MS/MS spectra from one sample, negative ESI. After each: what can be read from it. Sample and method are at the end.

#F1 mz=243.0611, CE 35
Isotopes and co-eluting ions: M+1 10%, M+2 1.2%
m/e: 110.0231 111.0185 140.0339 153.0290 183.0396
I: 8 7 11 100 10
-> Pseudouridine, O=c1[nH]cc(C2OC(CO)C(O)C2O)c(=O)[nH]1; C9H12N2O6, [M-H]-. No standard was run. Retention time: 5.4 min.

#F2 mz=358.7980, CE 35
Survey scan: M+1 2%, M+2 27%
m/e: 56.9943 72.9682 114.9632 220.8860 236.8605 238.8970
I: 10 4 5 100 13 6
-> Likely inorganic or metal-containing ion. Retention time: 6.0 min.

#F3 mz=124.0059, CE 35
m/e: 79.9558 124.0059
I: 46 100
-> Likely inorganic or metal-containing ion. Retention time: 6.1 min.

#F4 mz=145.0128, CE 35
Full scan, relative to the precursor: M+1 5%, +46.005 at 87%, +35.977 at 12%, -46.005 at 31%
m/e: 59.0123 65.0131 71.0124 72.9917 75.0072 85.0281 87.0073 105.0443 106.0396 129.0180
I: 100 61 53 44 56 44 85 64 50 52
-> Best ion formula, uncertain: C5H5O5-. This scan alone may not settle the call. Much of the strong signal is not assigned to this ion. Retention time: 5.9 min.

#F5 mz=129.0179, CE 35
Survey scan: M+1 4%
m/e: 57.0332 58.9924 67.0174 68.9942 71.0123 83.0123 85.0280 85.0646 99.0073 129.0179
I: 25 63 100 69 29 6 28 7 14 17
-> Losses from the precursor: CH2O to 99.0073, CO2 to 85.0280. Retention time: 5.5 min.

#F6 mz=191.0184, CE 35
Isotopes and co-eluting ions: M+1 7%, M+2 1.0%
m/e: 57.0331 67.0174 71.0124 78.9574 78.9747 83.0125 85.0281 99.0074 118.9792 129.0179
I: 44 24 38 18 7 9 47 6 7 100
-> C6H7O7-; most likely C6H8O7 as [M-H]-. No structure assigned. Retention time: 4.7 min.

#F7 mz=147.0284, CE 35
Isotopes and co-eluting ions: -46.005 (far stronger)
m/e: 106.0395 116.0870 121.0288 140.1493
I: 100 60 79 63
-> Best ion formula, uncertain: C5H7O5-. This scan alone may not settle the call. Much of the strong signal is not assigned to this ion. Retention time: 6.0 min.

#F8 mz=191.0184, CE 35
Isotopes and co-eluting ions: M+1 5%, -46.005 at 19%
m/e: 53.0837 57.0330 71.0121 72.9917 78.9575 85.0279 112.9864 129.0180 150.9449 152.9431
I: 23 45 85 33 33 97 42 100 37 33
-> Best ion formula, uncertain: C6H7O7-. Retention time: 5.5 min.

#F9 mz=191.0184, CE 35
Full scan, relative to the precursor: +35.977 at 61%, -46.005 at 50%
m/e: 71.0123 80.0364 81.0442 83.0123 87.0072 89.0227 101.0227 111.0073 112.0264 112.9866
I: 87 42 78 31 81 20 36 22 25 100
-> Best ion formula, uncertain: C6H7O7-. Much of the strong signal is not assigned to this ion. Retention time: 6.5 min.

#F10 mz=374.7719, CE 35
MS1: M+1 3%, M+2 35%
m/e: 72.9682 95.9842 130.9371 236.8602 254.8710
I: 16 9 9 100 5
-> Likely inorganic or metal-containing ion. Retention time: 5.6 min.

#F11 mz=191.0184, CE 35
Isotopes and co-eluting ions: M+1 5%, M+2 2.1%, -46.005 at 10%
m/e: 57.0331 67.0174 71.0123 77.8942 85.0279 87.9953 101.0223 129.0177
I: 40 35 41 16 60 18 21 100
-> The ion is C6H7O7-. Much of the strong signal is not assigned to this ion. Retention time: 5.1 min.

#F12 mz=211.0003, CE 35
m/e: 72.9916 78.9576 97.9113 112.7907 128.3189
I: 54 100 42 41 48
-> The ion is C5H8O7P-. This scan alone may not settle the call. Much of the strong signal is not assigned to this ion. Retention time: 6.2 min.

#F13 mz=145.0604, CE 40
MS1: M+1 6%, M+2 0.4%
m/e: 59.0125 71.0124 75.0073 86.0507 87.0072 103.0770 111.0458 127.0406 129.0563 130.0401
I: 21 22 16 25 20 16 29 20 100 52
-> Best ion formula, uncertain: C5H9N2O3-. This scan alone may not settle the call. Much of the strong signal is not assigned to this ion. Retention time: 6.8 min.

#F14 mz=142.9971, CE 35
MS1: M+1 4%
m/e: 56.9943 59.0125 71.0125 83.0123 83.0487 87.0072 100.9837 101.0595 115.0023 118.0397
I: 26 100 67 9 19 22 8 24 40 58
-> The ion is C5H3O5-. This scan alone may not settle the call. Retention time: 6.3 min.

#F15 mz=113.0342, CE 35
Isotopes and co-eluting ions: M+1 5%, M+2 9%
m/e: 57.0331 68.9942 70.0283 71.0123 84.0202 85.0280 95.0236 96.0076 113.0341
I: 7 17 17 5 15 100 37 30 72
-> Losses from the precursor: NH3 to 96.0076, H2O to 95.0236, HNCO to 70.0283. Retention time: 6.8 min.

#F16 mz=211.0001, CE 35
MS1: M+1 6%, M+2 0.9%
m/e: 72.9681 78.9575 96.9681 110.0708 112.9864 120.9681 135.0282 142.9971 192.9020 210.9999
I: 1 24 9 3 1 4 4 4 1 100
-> Best ion formula, uncertain: C5H8O7P-. This scan alone may not settle the call. Retention time: 5.8 min.

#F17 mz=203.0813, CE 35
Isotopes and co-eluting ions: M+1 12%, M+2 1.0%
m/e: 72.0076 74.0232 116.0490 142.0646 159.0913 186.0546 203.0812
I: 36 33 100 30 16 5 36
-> Best ion formula, uncertain: C11H11N2O2-. The call may need more than this one scan. Much of the strong signal is not assigned to this ion. Retention time: 4.7 min.

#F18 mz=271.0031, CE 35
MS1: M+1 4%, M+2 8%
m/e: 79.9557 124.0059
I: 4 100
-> Best ion formula, uncertain: C4H12N2NaO6S2-. This ion alone may not settle the call. Much of the strong signal is not assigned to this ion. Retention time: 6.4 min.

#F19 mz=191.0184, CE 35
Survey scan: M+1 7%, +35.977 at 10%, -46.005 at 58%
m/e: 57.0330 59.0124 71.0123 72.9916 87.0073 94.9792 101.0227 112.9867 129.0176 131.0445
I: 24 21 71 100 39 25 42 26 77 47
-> The ion is C6H7O7-. This scan alone may not settle the call. Much of the strong signal is not assigned to this ion. Retention time: 6.0 min.

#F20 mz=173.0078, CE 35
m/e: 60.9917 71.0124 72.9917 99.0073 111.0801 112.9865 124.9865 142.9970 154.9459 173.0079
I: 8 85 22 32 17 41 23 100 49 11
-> Best ion formula, uncertain: C6H5O6-. This scan alone may not settle the call. The spectrum may be mixed. Retention time: 5.7 min.

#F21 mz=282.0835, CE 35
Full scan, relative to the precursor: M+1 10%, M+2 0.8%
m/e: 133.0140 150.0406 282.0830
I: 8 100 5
assignment: [C4H5O5-] [C4H8NO5-] [C10H12N5O5- (precursor)]
-> Tentatively Guanosine, Nc1nc2c(ncn2C2OC(CO)C(O)C2O)c(=O)[nH]1 (C10H13N5O5, [M-H]-). Likely class: Purine nucleosides. Retention time: 5.8 min.
Chance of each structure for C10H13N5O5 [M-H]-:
- Guanosine, Nc1nc2c(ncn2C2OC(CO)C(O)C2O)c(=O)[nH]1 0.65
- Crotonoside, Nc1nc(O)nc2c1ncn2C1OC(CO)C(O)C1O 0.06
- none of these 0.29

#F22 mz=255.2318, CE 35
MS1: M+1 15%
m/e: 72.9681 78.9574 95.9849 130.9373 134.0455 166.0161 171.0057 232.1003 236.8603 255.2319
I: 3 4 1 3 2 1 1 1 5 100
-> Best ion formula, uncertain: C16H31O2-. Retention time: 6.5 min.

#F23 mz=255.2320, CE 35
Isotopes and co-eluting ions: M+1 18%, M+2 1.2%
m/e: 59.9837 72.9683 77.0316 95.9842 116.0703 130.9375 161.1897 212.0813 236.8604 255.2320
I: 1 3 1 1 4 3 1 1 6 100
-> Best ion formula, uncertain: C16H31O2-. Retention time: 5.0 min.

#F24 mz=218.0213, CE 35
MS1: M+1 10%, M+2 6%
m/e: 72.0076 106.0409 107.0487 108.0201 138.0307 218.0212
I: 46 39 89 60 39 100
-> By mass alone: 138.0307 C5H4N3O2-, 108.0201 C4H2N3O-. Retention time: 5.6 min.

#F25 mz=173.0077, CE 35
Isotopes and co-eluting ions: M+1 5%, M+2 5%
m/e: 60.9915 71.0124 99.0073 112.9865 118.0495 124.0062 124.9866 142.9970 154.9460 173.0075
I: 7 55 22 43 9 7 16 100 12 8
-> The ion is C6H5O6-. This scan alone may not settle the call. Retention time: 6.2 min.

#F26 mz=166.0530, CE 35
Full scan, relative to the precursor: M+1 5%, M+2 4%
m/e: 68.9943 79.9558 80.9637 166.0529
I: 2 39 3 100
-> Likely inorganic or metal-containing ion. This scan alone may not settle the call. Retention time: 6.0 min.

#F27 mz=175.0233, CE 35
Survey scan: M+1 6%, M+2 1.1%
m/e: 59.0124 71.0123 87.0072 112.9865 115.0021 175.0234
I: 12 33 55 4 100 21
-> Best ion formula, uncertain: C6H7O6-. The call may need more than this one scan. Much of the strong signal is not assigned to this ion. Retention time: 6.6 min.

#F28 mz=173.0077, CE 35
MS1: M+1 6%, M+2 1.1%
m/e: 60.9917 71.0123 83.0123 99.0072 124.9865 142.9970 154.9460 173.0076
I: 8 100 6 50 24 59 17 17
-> The ion is C6H5O6-. This scan alone may not settle the call. Much of the strong signal is not assigned to this ion. Retention time: 5.3 min.

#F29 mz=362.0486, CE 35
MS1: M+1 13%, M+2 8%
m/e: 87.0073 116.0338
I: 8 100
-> No annotation. Retention time: 6.8 min.

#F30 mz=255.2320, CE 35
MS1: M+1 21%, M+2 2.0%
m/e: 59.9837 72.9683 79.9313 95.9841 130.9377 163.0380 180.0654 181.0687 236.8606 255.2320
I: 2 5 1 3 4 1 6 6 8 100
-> C16H31O2-; most likely C16H32O2 as [M-H]-. No structure assigned. Retention time: 5.7 min.

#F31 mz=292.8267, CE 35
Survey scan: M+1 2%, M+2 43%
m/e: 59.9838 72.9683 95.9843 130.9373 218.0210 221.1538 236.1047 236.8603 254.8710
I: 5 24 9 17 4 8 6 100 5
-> Likely inorganic or metal-containing ion. Retention time: 5.7 min.

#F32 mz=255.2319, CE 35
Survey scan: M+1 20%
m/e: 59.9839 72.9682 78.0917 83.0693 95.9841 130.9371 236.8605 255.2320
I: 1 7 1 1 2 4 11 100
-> Best ion formula, uncertain: C16H31O2-. Retention time: 6.1 min.

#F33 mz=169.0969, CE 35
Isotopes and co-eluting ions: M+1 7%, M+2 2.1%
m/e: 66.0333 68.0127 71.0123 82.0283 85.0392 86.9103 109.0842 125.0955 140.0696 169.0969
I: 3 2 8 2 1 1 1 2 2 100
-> Best ion formula, uncertain: C8H13N2O2-. The call may need more than this one scan. Retention time: 4.8 min.

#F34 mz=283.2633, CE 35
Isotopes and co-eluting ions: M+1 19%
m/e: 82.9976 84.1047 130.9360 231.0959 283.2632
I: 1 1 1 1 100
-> The ion is C18H35O2-. Retention time: 5.0 min.

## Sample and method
Organism: Mus musculus
Instrument: Thermo Q Exactive Orbitrap
Study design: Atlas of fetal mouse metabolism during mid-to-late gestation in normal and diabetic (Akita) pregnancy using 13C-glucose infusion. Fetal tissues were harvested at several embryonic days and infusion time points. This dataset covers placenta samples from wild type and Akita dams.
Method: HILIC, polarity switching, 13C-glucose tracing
Material: placenta
Genotype: Akita (diabetic dam)
Sample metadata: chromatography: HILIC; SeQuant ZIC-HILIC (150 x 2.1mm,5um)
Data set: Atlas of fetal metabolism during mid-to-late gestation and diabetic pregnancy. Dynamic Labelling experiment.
